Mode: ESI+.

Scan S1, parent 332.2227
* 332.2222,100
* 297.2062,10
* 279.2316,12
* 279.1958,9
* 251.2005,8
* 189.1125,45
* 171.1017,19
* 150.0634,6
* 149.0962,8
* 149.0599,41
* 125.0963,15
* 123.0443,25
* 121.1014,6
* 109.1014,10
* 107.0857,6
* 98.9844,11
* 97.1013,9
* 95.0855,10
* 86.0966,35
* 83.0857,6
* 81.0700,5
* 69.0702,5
Tentative composition C20H30NO3+. This scan alone may not settle the call. Observed at 4.6 min.
Assigned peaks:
  69.0702 = C5H9+
  81.0700 = C6H9+
  83.0857 = C6H11+
  86.0966 = C5H12N+
  95.0855 = C7H11+
  97.1013 = C7H13+
  107.0857 = C8H11+
  109.1014 = C8H13+
  121.1014 = C9H13+
  123.0443 = C7H7O2+
  125.0963 = C8H13O+
  149.0599 = C9H9O2+
  149.0962 = C10H13O+
  171.1017 = C9H15O3+
  251.2005 = C16H27O2+ (C4H3NO lost)
  279.1958 = C17H27O3+ (C3H3N lost)
  332.2222 = C20H30NO3+ precursor

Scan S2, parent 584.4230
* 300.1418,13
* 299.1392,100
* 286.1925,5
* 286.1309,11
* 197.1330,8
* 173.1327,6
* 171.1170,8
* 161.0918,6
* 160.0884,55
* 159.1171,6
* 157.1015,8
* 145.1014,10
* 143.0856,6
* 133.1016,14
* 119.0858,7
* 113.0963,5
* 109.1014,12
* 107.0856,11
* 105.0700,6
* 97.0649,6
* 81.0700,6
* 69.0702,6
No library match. Formula: undetermined. Low-mass fragments fit 173.1327 C13H17+, 171.1170 C13H15+, 159.1171 C12H15+, 157.1015 C12H13+, 145.1014 C11H13+, 143.0856 C11H11+, 133.1016 C10H13+, 119.0858 C9H11+, 113.0963 C7H13O+, 109.1014 C8H13+, 107.0856 C8H11+, 105.0700 C8H9+, 97.0649 C6H9O+, 81.0700 C6H9+, 69.0702 C5H9+. Observed at 7.4 min.

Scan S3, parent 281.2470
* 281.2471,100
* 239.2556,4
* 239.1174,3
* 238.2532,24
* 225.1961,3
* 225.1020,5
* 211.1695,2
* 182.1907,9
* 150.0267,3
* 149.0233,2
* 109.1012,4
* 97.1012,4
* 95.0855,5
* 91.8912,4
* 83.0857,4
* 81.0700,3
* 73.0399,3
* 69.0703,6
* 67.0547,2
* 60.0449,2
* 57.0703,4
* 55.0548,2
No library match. Formula: undetermined. Low-mass fragments fit 109.1012 C8H13+, 97.1012 C7H13+, 95.0855 C7H11+, 83.0857 C6H11+, 81.0700 C6H9+, 73.0399 C2H5N2O+, 69.0703 C5H9+, 67.0547 C5H7+, 60.0449 C2H6NO+, 57.0703 C4H9+, 55.0548 C4H7+. Observed at 5.8 min.

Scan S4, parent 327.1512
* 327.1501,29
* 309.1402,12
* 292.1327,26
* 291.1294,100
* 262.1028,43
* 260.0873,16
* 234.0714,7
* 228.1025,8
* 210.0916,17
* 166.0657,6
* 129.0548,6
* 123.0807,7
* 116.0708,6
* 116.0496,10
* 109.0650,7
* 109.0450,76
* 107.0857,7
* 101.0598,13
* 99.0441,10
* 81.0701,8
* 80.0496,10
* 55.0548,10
[M+H]+ of C19H19FN2O2; a weak lead is N#Cc1ccc2c(c1)COC2(CCCNCO)c1ccc(F)cc1 or something close to it. Likely class: Benzene and substituted derivatives. Observed at 3.0 min.
Assigned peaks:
  55.0548 = C4H7+
  80.0496 = C5H6N+
  81.0701 = C6H9+
  99.0441 = C5H7O2+
  101.0598 = C5H9O2+
  107.0857 = C8H11+
  109.0450 = C7H6F+
  109.0650 = C7H9O+
  116.0496 = C8H6N+
  116.0708 = C5H10NO2+
  123.0807 = C8H11O+
  210.0916 = C14H12NO+
  228.1025 = C14H14NO2+ (C5H6FN lost)
  234.0714 = C16H9FN+ (C3H11NO2 lost)
  260.0873 = C18H11FN+ (CH9NO2 lost)
  262.1028 = C18H13FN+ (CH7NO2 lost)
  291.1294 = C19H16FN2+ (2 H2O lost)
  309.1402 = C19H18FN2O+ (H2O lost)
  327.1501 = C19H20FN2O2+ precursor
Ranked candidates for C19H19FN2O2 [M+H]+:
  32% N#Cc1ccc2c(c1)COC2(CCCNCO)c1ccc(F)cc1
  6% CN(O)CCCC1(c2ccc(F)cc2)OCc2cc(C#N)ccc21 (in silico)
  62% none of these

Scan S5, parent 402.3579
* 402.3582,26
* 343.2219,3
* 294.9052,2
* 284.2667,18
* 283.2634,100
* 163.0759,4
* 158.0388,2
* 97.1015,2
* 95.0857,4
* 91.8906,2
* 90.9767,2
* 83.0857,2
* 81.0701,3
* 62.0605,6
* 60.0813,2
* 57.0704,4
[M]+ of C23H48NO4; a weak lead is 2-hexadecanoyloxyethyl-bis(2-hydroxyethyl)-methylazanium, CCCCCCCCCCCCCCCC(=O)OCC[N+](C)(CCO)CCO or something close to it. Observed at 5.6 min.
Assigned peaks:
  62.0605 = C2H8NO+
  283.2634 = C18H35O2+
  402.3582 = C23H48NO4+ precursor
Ranked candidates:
  68% 2-hexadecanoyloxyethyl-bis(2-hydroxyethyl)-methylazanium, CCCCCCCCCCCCCCCC(=O)OCC[N+](C)(CCO)CCO as [M]+
  5% 2-[2-[2-(methylamino)ethoxy]ethoxy]ethyl hexadecanoate, CCCCCCCCCCCCCCCC(=O)OCCOCCOCCNC as [M+H]+
  27% none of these

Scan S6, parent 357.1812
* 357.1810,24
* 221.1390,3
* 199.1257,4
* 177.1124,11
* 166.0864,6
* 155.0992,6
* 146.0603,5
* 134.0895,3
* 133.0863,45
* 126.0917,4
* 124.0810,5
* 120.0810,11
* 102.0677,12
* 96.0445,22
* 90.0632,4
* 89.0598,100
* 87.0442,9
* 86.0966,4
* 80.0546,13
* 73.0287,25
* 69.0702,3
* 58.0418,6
Ion C20H25N2O4+, likely [M+H]+ of C20H24N2O4; structure open. Likely class: Carboxylic acids and derivatives. This scan alone may not settle the call. Observed at 2.9 min.
Assigned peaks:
  73.0287 = C3H5O2+
  86.0966 = C5H12N+
  87.0442 = C4H7O2+
  96.0445 = C5H6NO+
  120.0810 = C8H10N+
  146.0603 = C9H8NO+
  166.0864 = C9H12NO2+
  357.1810 = C20H25N2O4+ precursor

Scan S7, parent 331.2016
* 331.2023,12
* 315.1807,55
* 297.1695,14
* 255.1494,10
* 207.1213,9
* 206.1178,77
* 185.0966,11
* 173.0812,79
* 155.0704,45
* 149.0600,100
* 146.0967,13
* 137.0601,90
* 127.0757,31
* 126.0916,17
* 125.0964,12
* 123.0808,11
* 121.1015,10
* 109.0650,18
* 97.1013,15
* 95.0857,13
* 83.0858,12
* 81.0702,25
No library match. Formula: undetermined. Low-mass fragments fit 155.0704 C8H11O3+, 146.0967 C10H12N+, 127.0757 C7H11O2+, 126.0916 C7H12NO+, 125.0964 C8H13O+, 123.0808 C8H11O+, 121.1015 C9H13+, 109.0650 C7H9O+, 97.1013 C7H13+, 95.0857 C7H11+, 83.0858 C6H11+, 81.0702 C6H9+. Observed at 4.0 min.

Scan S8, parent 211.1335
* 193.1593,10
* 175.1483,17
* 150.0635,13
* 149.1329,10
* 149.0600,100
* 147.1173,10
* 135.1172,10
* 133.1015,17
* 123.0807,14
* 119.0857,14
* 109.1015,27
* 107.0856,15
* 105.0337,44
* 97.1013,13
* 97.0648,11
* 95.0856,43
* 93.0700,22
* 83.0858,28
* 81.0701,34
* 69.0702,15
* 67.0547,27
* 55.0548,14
Ion C12H19O3+, likely [M+H]+ of C12H18O3; structure open. Observed at 4.1 min.
Assigned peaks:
  55.0548 = C4H7+
  67.0547 = C5H7+
  69.0702 = C5H9+
  81.0701 = C6H9+
  83.0858 = C6H11+
  93.0700 = C7H9+
  95.0856 = C7H11+
  97.0648 = C6H9O+
  97.1013 = C7H13+
  105.0337 = C7H5O+
  107.0856 = C8H11+
  109.1015 = C8H13+
  119.0857 = C9H11+ (C3H8O3 lost)
  123.0807 = C8H11O+ (C4H8O2 lost)
  133.1015 = C10H13+ (C2H6O3 lost)
  135.1172 = C10H15+ (C2H4O3 lost)
  147.1173 = C11H15+ (CH2O2 + H2O lost)
  149.0600 = C9H9O2+ (C3H10O lost)
  149.1329 = C11H17+ (CH2O3 lost)

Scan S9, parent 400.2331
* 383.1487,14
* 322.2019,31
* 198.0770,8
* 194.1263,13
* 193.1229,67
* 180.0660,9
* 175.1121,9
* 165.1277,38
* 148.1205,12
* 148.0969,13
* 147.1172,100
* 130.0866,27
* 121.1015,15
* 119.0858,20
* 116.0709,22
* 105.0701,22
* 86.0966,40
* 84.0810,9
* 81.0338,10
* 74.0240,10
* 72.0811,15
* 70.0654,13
Ion C20H34NO7+, likely [M+H]+ of C20H33NO7; structure open. Observed at 2.8 min.
Assigned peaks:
  70.0654 = C4H8N+
  72.0811 = C4H10N+
  74.0240 = C2H4NO2+
  81.0338 = C5H5O+
  84.0810 = C5H10N+
  86.0966 = C5H12N+
  105.0701 = C8H9+
  116.0709 = C5H10NO2+
  119.0858 = C9H11+
  121.1015 = C9H13+
  130.0866 = C6H12NO2+
  147.1172 = C11H15+
  148.0969 = C6H14NO3+
  165.1277 = C11H17O+
  175.1121 = C12H15O+
  180.0660 = C9H10NO3+
  193.1229 = C12H17O2+
  198.0770 = C9H12NO4+
  322.2019 = C18H28NO4+ (C2H6O3 lost)

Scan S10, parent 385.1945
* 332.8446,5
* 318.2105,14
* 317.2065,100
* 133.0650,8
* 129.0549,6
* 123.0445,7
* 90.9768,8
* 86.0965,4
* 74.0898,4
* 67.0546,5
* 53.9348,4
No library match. Formula candidates: C22H29N2O2S+ 0.59. Top candidate: [M+H]+ of C22H28N2O2S. Under C22H29N2O2S+: fragment formulas: 133.0650 C9H9O+, 123.0445 C7H7O2+, 86.0965 C5H12N+, 67.0546 C5H7+. Observed at 5.5 min.

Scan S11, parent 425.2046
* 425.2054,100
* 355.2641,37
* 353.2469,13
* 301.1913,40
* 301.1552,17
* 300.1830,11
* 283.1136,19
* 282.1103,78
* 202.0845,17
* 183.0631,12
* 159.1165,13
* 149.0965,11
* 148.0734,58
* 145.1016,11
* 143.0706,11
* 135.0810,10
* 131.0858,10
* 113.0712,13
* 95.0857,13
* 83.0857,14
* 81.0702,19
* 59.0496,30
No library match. Formula: undetermined. Low-mass fragments fit 159.1165 C12H15+, 149.0965 C10H13O+, 145.1016 C11H13+, 143.0706 C7H11O3+, 135.0810 C9H11O+, 131.0858 C10H11+, 113.0712 C5H9N2O+, 95.0857 C7H11+, 83.0857 C6H11+, 81.0702 C6H9+, 59.0496 C3H7O+. Observed at 3.7 min.

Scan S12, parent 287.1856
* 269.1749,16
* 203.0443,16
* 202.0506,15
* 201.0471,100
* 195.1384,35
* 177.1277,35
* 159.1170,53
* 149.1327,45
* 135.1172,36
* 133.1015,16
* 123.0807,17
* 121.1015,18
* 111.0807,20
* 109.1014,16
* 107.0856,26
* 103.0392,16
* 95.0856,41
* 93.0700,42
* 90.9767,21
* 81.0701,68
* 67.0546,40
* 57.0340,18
The ion is C15H27O5+. Observed at 3.8 min.
Assigned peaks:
  57.0340 = C3H5O+
  67.0546 = C5H7+
  81.0701 = C6H9+
  93.0700 = C7H9+
  95.0856 = C7H11+
  103.0392 = C4H7O3+
  107.0856 = C8H11+
  109.1014 = C8H13+
  111.0807 = C7H11O+
  121.1015 = C9H13+
  123.0807 = C8H11O+
  133.1015 = C10H13+
  135.1172 = C10H15+
  149.1327 = C11H17+
  159.1170 = C12H15+
  177.1277 = C12H17O+
  195.1384 = C12H19O2+ (C3H8O3 lost)
  269.1749 = C15H25O4+ (H2O lost)

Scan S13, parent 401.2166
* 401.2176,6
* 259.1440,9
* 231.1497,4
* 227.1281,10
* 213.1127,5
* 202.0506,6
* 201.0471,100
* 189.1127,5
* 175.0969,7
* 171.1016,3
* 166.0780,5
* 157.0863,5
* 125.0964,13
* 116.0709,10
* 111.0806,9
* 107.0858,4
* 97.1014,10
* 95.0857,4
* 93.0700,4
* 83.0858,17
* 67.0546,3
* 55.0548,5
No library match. Formula: undetermined. Low-mass fragments fit 125.0964 C8H13O+, 116.0709 C5H10NO2+, 111.0806 C7H11O+, 97.1014 C7H13+, 83.0858 C6H11+, 55.0548 C4H7+. Observed at 3.9 min.

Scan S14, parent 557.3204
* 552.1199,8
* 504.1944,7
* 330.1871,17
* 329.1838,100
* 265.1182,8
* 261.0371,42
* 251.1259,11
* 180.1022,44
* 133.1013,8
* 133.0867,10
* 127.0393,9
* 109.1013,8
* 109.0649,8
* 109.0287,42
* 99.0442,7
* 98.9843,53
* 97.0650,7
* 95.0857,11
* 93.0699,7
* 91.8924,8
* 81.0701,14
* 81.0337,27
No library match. Formula candidates: C29H46N2NaO7+ 0.09. Low-mass fragments fit 133.1013 C10H13+, 133.0867 C6H13O3+, 127.0393 C6H7O3+, 109.1013 C8H13+, 109.0649 C7H9O+, 109.0287 C6H5O2+, 99.0442 C5H7O2+, 97.0650 C6H9O+, 95.0857 C7H11+, 93.0699 C7H9+, 81.0701 C6H9+, 81.0337 C5H5O+. Observed at 3.7 min.

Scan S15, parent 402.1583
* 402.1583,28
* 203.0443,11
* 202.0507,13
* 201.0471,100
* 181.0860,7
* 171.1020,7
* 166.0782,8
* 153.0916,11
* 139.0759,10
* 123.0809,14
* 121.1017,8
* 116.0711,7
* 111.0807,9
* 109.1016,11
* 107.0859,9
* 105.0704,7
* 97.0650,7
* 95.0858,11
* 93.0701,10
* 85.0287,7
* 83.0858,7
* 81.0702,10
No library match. Formula candidates: C21H25ClN3O3+ 0.57; C20H25N3O4P+ 0.40. Top candidate: [M+H]+ of C21H24ClN3O3. Under C21H25ClN3O3+: peaks explained: 201.0471 C13H10Cl+, 181.0860 C10H13O3+, 171.1020 C9H15O3+, 153.0916 C9H13O2+, 139.0759 C8H11O2+, 123.0809 C8H11O+, 121.1017 C9H13+, 116.0711 C5H10NO2+, 111.0807 C7H11O+, 109.1016 C8H13+, 107.0859 C8H11+, 105.0704 C8H9+, 97.0650 C6H9O+, 95.0858 C7H11+, 93.0701 C7H9+, 85.0287 C4H5O2+, 83.0858 C6H11+, 81.0702 C6H9+. Observed at 3.9 min.

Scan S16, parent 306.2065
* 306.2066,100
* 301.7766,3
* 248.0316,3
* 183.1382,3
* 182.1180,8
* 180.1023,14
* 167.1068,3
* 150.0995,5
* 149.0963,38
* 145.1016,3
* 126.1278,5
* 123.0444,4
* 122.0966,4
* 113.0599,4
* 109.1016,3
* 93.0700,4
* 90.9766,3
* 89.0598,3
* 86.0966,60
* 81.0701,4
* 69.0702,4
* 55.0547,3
Tentative composition C18H28NO3+. Observed at 4.2 min.
Assigned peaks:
  55.0547 = C4H7+
  69.0702 = C5H9+
  81.0701 = C6H9+
  86.0966 = C5H12N+
  93.0700 = C7H9+
  109.1016 = C8H13+
  113.0599 = C6H9O2+
  122.0966 = C8H12N+
  123.0444 = C7H7O2+
  126.1278 = C8H16N+
  145.1016 = C11H13+
  149.0963 = C10H13O+
  167.1068 = C10H15O2+
  180.1023 = C10H14NO2+
  182.1180 = C10H16NO2+
  183.1382 = C11H19O2+
  306.2066 = C18H28NO3+ precursor
Ranked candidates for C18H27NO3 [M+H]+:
  15% O=C(CCCCCCc1ccc(O)c(O)c1)N1CCCCC1 (in silico)
  85% none of these

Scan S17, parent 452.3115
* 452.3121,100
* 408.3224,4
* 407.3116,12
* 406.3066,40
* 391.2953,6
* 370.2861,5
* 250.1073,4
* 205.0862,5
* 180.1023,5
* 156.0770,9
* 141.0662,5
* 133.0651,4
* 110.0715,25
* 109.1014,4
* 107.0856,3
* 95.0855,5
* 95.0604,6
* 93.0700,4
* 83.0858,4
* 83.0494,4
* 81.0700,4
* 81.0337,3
Tentative composition C24H42N3O5+. This scan alone may not settle the call. Observed at 3.7 min.
Assigned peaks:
  81.0337 = C5H5O+
  81.0700 = C6H9+
  83.0494 = C5H7O+
  83.0858 = C6H11+
  93.0700 = C7H9+
  95.0604 = C5H7N2+
  95.0855 = C7H11+
  107.0856 = C8H11+
  109.1014 = C8H13+
  110.0715 = C5H8N3+
  133.0651 = C9H9O+
  141.0662 = C6H9N2O2+
  156.0770 = C6H10N3O2+
  180.1023 = C10H14NO2+
  205.0862 = C12H13O3+
  250.1073 = C13H16NO4+
  370.2861 = C23H36N3O+ (CH6O4 lost)
  391.2953 = C23H39N2O3+ (CH3NO2 lost)
  406.3066 = C23H40N3O3+ (CH2O2 lost)
  408.3224 = C23H42N3O3+ (CO2 lost)
  452.3121 = C24H42N3O5+ precursor

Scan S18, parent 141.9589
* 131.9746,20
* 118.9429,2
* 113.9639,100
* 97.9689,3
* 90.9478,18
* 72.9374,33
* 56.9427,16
Reads as inorganic or metal-containing ion. Observed at 8.9 min.

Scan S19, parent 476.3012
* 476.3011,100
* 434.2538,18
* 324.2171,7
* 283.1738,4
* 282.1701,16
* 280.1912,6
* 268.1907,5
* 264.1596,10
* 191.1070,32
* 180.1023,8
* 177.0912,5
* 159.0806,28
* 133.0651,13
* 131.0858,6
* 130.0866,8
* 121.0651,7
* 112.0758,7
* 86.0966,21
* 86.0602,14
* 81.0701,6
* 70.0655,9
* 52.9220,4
Tentatively COCCc1ccc(OCC(O)CN(CC(O)COc2ccc(CCOC)cc2)C(C)C)cc1 (C27H41NO6, [M+H]+). Likely class: Phenol ethers. Observed at 3.8 min.
Assigned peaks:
  70.0655 = C4H8N+
  81.0701 = C6H9+
  86.0602 = C4H8NO+
  86.0966 = C5H12N+
  112.0758 = C6H10NO+
  121.0651 = C8H9O+
  130.0866 = C6H12NO2+
  131.0858 = C10H11+
  133.0651 = C9H9O+
  159.0806 = C11H11O+
  177.0912 = C11H13O2+
  180.1023 = C10H14NO2+
  191.1070 = C12H15O2+
  264.1596 = C15H22NO3+
  268.1907 = C15H26NO3+
  280.1912 = C16H26NO3+
  282.1701 = C15H24NO4+
  324.2171 = C18H30NO4+
  434.2538 = C24H36NO6+ (C3H6 lost)
  476.3011 = C27H42NO6+ precursor
Ranked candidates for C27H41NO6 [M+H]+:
  58% COCCc1ccc(OCC(O)CN(CC(O)COc2ccc(CCOC)cc2)C(C)C)cc1
  42% none of these

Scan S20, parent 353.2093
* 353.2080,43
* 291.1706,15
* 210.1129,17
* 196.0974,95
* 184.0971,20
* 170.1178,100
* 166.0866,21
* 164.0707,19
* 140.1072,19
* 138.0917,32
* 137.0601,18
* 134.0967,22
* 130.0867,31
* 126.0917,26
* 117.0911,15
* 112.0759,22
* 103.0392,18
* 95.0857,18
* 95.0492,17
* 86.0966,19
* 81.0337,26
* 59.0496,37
Tentative composition C18H29N2O5+. This scan alone may not settle the call. Observed at 3.1 min.
Assigned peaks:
  59.0496 = C3H7O+
  81.0337 = C5H5O+
  86.0966 = C5H12N+
  95.0492 = C6H7O+
  95.0857 = C7H11+
  103.0392 = C4H7O3+
  112.0759 = C6H10NO+
  117.0911 = C6H13O2+
  126.0917 = C7H12NO+
  130.0867 = C6H12NO2+
  134.0967 = C9H12N+
  137.0601 = C8H9O2+
  138.0917 = C8H12NO+
  140.1072 = C8H14NO+
  164.0707 = C9H10NO2+
  166.0866 = C9H12NO2+
  170.1178 = C9H16NO2+
  184.0971 = C9H14NO3+
  196.0974 = C10H14NO3+
  210.1129 = C11H16NO3+
  291.1706 = C16H23N2O3+ (C2H6O2 lost)
  353.2080 = C18H29N2O5+ precursor
Ranked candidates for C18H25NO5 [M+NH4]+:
  24% Senecionine, CC=C1CC(C)C(C)(O)C(=O)OCC2=CCN3CCC(OC1=O)C23
  4% Senecivernine, C=C1C(=O)OC2CCN3CC=C(COC(=O)C(C)(O)C(C)C1C)C23
  3% retroisosenine, CC1CC2(C)CC(=O)OC3CCN4CC=C(COC(=O)C1(C)O2)C34
  3% Dororenine, CC1=CC(=O)OC2CCN3CC=C(COC(=O)C(C)(O)C(C)C1)C23
  66% none of these

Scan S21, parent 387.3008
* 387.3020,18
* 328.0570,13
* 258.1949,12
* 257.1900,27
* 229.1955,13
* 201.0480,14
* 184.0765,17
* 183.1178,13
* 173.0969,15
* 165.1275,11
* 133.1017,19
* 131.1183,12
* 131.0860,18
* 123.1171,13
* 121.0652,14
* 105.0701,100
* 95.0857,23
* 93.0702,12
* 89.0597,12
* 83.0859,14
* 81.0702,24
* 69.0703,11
Tentative composition C24H39N2O2+. Observed at 4.4 min.
Assigned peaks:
  69.0703 = C5H9+
  81.0702 = C6H9+
  83.0859 = C6H11+
  93.0702 = C7H9+
  95.0857 = C7H11+
  105.0701 = C8H9+
  121.0652 = C8H9O+
  123.1171 = C9H15+
  131.0860 = C10H11+
  131.1183 = C6H15N2O+
  133.1017 = C10H13+
  165.1275 = C11H17O+
  173.0969 = C12H13O+
  183.1178 = C14H15+
  184.0765 = C12H10NO+
  229.1955 = C17H25+
  257.1900 = C18H25O+
  387.3020 = C24H39N2O2+ precursor

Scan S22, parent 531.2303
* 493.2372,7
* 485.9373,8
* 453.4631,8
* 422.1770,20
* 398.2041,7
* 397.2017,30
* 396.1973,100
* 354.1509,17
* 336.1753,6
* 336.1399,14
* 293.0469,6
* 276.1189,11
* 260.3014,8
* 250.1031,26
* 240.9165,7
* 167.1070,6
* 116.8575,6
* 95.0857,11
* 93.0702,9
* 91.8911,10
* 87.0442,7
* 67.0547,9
Tentative composition C31H32FN2O5+. Observed at 4.9 min.
Assigned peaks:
  67.0547 = C5H7+
  87.0442 = C4H7O2+
  93.0702 = C7H9+
  95.0857 = C7H11+
  167.1070 = C10H15O2+
  250.1031 = C17H13FN+
  276.1189 = C19H15FN+

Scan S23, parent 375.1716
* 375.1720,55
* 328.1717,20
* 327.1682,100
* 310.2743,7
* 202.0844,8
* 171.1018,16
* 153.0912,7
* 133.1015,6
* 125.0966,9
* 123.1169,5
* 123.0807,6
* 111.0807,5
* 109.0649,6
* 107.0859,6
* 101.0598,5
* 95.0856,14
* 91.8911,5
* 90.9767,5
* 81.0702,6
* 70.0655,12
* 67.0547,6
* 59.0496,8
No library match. Formula: undetermined. Precursor loses CH4S to 327.1682. Low-mass fragments fit 171.1018 C9H15O3+, 133.1015 C10H13+, 125.0966 C8H13O+, 123.0807 C8H11O+, 109.0649 C7H9O+, 107.0859 C8H11+, 101.0598 C5H9O2+, 95.0856 C7H11+, 81.0702 C6H9+, 70.0655 C4H8N+, 67.0547 C5H7+, 59.0496 C3H7O+. Observed at 3.9 min.

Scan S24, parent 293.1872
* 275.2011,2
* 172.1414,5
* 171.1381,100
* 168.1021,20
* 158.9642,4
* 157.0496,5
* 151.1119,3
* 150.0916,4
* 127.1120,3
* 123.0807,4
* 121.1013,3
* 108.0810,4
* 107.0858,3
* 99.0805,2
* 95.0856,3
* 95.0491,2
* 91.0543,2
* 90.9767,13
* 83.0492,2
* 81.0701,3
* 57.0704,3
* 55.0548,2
Tentative composition C16H25N2O3+. This scan alone may not settle the call. Observed at 4.3 min.
Assigned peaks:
  108.0810 = C7H10N+
  123.0807 = C8H11O+
  168.1021 = C9H14NO2+
  171.1381 = C10H19O2+

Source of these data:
Organism: Homo sapiens
Acquired on: Q Exactive
Study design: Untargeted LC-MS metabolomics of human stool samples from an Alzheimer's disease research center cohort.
Material: stool
Study: U19 Stanford ADRC Samples
